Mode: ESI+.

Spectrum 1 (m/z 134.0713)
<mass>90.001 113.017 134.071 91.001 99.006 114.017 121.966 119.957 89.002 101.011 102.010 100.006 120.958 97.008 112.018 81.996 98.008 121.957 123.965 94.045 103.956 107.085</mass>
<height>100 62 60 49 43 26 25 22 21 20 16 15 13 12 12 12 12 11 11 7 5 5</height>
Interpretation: Tentative composition C7H8N3+. Possibly formed in the source. Much of the strong signal is not assigned to this ion. Elutes at 8.4 min.

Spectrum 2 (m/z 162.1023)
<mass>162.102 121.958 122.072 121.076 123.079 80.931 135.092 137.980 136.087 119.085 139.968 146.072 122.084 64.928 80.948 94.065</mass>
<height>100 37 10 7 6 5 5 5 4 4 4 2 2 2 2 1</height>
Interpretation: Tentative composition C9H12N3+. Elutes at 8.5 min.

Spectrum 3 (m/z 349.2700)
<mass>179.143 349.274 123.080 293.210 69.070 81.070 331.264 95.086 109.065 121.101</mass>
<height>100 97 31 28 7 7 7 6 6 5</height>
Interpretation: Fragments with one fitting formula: 123.080 C8H11O+, 109.065 C7H9O+, 95.086 C7H11+, 81.070 C6H9+, 69.070 C5H9+. Elutes at 8.6 min.

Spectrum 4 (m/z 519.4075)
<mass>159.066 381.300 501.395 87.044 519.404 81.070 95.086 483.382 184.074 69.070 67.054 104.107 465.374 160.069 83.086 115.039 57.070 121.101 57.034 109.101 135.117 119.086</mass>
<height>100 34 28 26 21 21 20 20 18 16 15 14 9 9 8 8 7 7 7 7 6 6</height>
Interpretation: Fragments with one fitting formula: 159.066 C7H11O4+, 135.117 C10H15+, 121.101 C9H13+, 119.086 C9H11+, 115.039 C5H7O3+, 109.101 C8H13+, 104.107 C5H14NO+, 95.086 C7H11+, 87.044 C4H7O2+, 83.086 C6H11+, 81.070 C6H9+, 69.070 C5H9+, 67.054 C5H7+, 57.070 C4H9+, 57.034 C3H5O+. Elutes at 8.6 min.

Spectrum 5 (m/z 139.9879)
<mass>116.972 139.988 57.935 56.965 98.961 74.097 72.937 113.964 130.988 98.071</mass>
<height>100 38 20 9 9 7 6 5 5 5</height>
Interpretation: Likely nickel adduct ion: NiC4H6N2+. Elutes at 8.6 min.

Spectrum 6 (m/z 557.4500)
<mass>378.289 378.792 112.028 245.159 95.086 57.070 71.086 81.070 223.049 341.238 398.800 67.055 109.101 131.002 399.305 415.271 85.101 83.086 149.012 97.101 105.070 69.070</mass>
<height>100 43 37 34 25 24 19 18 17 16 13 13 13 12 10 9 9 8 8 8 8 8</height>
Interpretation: Fragments with one fitting formula: 109.101 C8H13+, 105.070 C8H9+, 97.101 C7H13+, 95.086 C7H11+, 85.101 C6H13+, 83.086 C6H11+, 81.070 C6H9+, 71.086 C5H11+, 69.070 C5H9+, 67.055 C5H7+, 57.070 C4H9+. Elutes at 8.4 min.

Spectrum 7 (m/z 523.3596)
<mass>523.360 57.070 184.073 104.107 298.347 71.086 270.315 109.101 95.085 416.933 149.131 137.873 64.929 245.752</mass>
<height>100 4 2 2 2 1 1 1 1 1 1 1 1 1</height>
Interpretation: Fragments with one fitting formula: 109.101 C8H13+, 104.107 C5H14NO+, 95.085 C7H11+, 71.086 C5H11+, 57.070 C4H9+. Elutes at 8.5 min.

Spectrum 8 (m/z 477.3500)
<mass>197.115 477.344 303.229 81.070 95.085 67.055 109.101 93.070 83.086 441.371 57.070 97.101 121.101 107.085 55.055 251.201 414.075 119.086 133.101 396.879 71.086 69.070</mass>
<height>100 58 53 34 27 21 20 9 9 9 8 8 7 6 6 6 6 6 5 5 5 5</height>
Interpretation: Fragments with one fitting formula: 133.101 C10H13+, 121.101 C9H13+, 119.086 C9H11+, 109.101 C8H13+, 107.085 C8H11+, 97.101 C7H13+, 95.085 C7H11+, 93.070 C7H9+, 83.086 C6H11+, 81.070 C6H9+, 71.086 C5H11+, 67.055 C5H7+, 57.070 C4H9+, 55.055 C4H7+. Elutes at 8.5 min.

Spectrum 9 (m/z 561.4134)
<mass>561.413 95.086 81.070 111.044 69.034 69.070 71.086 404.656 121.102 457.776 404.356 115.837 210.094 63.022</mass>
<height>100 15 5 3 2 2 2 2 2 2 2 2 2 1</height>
<assignment>"precursor" "C7H11+" "C6H9+" "C6H7O2+" "C4H5O+" "C5H9+" "C5H11+" "" "C9H13+" "" "" "" "" "C5H3+"</assignment>
Interpretation: Tentative composition C32H58NaO6+. This scan alone may not settle the call. Elutes at 8.4 min.

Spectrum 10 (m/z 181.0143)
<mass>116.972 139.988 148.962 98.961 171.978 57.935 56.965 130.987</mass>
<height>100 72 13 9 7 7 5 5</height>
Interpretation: Reads as inorganic or metal-containing ion. Elutes at 8.5 min.

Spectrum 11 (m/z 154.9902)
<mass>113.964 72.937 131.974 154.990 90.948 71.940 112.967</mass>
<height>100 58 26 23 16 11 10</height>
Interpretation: Reads as inorganic or metal-containing ion. Elutes at 8.5 min.

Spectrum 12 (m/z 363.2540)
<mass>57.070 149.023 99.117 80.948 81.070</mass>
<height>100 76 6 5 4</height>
<assignment>"C4H9+" "C8H5O3+" "C7H15+" "" "C6H9+"</assignment>
Interpretation: Tentatively Diheptyl phthalate, CCCCCCCOC(=O)c1ccccc1C(=O)OCCCCCCC or a related isomer (C22H34O4, [M+H]+). Class: Benzene and substituted derivatives. Elutes at 8.6 min.
Chance of each structure for C22H34O4 [M+H]+: Diisoheptyl phthalate, CC(C)CCCCOC(=O)c1ccccc1C(=O)OCCCCC(C)C 0.30; Diheptyl phthalate, CCCCCCCOC(=O)c1ccccc1C(=O)OCCCCCCC 0.13; bis(4,4-dimethylpentyl) benzene-1,2-dicarboxylate, CC(C)(C)CCCOC(=O)c1ccccc1C(=O)OCCCC(C)(C)C 0.08; bis(2-ethylpentyl) benzene-1,2-dicarboxylate, CCCC(CC)COC(=O)c1ccccc1C(=O)OCC(CC)CCC 0.05; bis(4-methylhexyl) benzene-1,2-dicarboxylate, CCC(C)CCCOC(=O)c1ccccc1C(=O)OCCCC(C)CC 0.05; none of these 0.39

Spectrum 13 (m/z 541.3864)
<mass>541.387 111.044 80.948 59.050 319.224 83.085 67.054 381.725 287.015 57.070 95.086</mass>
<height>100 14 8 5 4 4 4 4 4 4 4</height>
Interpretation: Fragments with one fitting formula: 111.044 C6H7O2+, 95.086 C7H11+, 83.085 C6H11+, 67.054 C5H7+, 59.050 C3H7O+, 57.070 C4H9+. Elutes at 8.5 min.

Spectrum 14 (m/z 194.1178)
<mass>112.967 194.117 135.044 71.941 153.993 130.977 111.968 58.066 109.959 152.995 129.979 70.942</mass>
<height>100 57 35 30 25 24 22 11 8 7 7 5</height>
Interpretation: Composition C11H16NO2+; not identified further. This scan alone may not settle the call. Much of the strong signal is not assigned to this ion. Elutes at 8.4 min.

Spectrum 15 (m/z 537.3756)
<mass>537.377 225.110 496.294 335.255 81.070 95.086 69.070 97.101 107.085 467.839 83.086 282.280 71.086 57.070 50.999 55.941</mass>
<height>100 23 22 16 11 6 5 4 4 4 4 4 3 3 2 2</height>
<assignment>"precursor" "C10H18NaO4+" "" "C19H36NaO3+" "C6H9+" "C7H11+" "C5H9+" "C7H13+" "C8H11+" "" "C6H11+" "" "C5H11+" "C4H9+" "" ""</assignment>
Interpretation: C29H54NaO7+; most likely C29H54O7 as [M+Na]+. No structure assigned. Elutes at 8.5 min.
Chance of each structure for C29H54O7 [M+Na]+: CCCCCCCCC(O)C(CCCCCCCC(=O)OC)OC(=O)CCCCCCCCC(=O)O 0.09; none of these 0.91

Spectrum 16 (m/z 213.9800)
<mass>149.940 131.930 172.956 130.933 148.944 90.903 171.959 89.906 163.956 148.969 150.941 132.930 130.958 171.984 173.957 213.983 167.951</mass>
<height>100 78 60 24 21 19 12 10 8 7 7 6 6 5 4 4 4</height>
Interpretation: Reads as inorganic or metal-containing ion. Elutes at 8.5 min.

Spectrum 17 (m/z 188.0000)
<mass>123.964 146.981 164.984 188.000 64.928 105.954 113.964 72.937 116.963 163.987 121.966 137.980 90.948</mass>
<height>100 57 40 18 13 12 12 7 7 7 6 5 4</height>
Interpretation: Reads as inorganic or metal-containing ion. Elutes at 8.5 min.

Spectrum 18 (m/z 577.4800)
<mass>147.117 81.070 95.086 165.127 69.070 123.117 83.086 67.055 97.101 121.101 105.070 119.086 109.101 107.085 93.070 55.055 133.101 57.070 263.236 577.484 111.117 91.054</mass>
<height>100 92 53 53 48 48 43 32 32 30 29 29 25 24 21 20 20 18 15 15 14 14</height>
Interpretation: Tentative formulas, best first: C36H65O5+ (score 0.69, explains 97%); C31H65N2O7+ (score 0.16, explains 97%); C34H66NaO5+ (score 0.09, explains 100%). Top candidate: [M+H]+ of C36H64O5. If C36H65O5+: main product ions: 165.127 C11H17O+, 147.117 C11H15+, 133.101 C10H13+, 123.117 C9H15+, 121.101 C9H13+, 119.086 C9H11+, 111.117 C8H15+, 109.101 C8H13+, 107.085 C8H11+, 105.070 C8H9+, 97.101 C7H13+, 95.086 C7H11+, 93.070 C7H9+, 91.054 C7H7+, 83.086 C6H11+, 81.070 C6H9+, 69.070 C5H9+, 67.055 C5H7+, 57.070 C4H9+, 55.055 C4H7+. Elutes at 8.4 min.

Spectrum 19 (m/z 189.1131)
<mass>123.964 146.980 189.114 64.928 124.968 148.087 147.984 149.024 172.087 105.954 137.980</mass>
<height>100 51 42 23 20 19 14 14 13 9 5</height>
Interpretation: Tentative composition C10H13N4+. Possibly formed in the source. Much of the strong signal is not assigned to this ion. Elutes at 8.6 min.

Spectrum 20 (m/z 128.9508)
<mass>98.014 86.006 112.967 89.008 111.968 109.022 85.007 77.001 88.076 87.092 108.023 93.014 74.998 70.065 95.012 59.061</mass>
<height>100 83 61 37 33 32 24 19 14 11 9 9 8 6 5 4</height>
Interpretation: Unknown. Elutes at 8.5 min.

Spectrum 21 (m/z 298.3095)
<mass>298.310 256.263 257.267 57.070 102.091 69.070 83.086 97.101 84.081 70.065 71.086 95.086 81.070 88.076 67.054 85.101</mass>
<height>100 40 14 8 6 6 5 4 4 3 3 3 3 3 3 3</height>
<assignment>"precursor" "C16H34NO+" "" "C4H9+" "C5H12NO+" "C5H9+" "C6H11+" "C7H13+" "C5H10N+" "C4H8N+" "C5H11+" "C7H11+" "C6H9+" "C4H10NO+" "C5H7+" "C6H13+"</assignment>
Interpretation: C19H40NO+; most likely C19H39NO as [M+H]+. No structure assigned. Elutes at 8.6 min.

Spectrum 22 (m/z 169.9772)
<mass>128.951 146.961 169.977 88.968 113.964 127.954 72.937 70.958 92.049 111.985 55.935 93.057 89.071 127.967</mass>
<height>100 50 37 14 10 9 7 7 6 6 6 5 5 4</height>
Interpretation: Reads as inorganic or metal-containing ion. Elutes at 8.5 min.

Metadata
Sample origin: Mus musculus
Instrument: Q Exactive
Sample: material: serum; extract: methanol-water (4:1); treatment: sleep deprivation; method: C18 reverse phase, positive mode, Q Exactive; strain: C57BL/6N
Dataset: ONR Primary - plasma
Repository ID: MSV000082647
